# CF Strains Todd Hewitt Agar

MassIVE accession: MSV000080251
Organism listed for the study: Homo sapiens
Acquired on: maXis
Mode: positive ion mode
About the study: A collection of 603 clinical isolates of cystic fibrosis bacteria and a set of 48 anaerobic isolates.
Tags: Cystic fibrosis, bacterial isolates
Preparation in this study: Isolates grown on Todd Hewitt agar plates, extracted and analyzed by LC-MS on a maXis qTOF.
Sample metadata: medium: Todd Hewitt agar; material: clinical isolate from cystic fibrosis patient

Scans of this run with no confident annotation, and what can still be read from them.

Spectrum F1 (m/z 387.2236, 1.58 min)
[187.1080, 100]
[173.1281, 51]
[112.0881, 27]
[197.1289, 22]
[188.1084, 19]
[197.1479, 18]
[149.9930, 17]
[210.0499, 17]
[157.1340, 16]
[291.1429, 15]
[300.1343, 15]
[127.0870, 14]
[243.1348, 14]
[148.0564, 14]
Small ions: 157.1340 C8H17N2O+, 127.0870 C6H11N2O+. No formula scored well. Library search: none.

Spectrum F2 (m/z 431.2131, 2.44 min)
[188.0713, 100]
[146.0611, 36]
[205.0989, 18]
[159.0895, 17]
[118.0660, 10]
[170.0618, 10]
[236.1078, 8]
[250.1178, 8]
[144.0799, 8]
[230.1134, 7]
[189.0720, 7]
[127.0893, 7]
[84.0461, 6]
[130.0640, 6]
Small ions: 118.0660 C8H8N+. No formula scored well. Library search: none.

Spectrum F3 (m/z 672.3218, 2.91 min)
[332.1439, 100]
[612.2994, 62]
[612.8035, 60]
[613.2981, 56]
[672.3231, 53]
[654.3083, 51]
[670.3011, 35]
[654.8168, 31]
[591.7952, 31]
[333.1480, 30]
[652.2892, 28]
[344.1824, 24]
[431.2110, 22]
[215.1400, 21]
Neutral losses: H2O to 654.3083, C2H4O2 to 612.2994. No formula scored well. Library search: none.

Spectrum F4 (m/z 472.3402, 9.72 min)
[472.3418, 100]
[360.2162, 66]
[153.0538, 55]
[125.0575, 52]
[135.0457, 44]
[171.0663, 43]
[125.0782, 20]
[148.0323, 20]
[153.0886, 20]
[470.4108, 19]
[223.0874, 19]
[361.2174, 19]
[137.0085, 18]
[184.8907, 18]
No formula scored well. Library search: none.

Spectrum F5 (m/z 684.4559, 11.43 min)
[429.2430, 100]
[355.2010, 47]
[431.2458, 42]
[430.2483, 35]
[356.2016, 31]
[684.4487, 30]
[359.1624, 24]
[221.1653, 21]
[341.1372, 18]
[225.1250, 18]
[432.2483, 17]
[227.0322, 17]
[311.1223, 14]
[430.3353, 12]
Formula candidates: C35H68NNaO8P+, score 0.09. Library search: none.
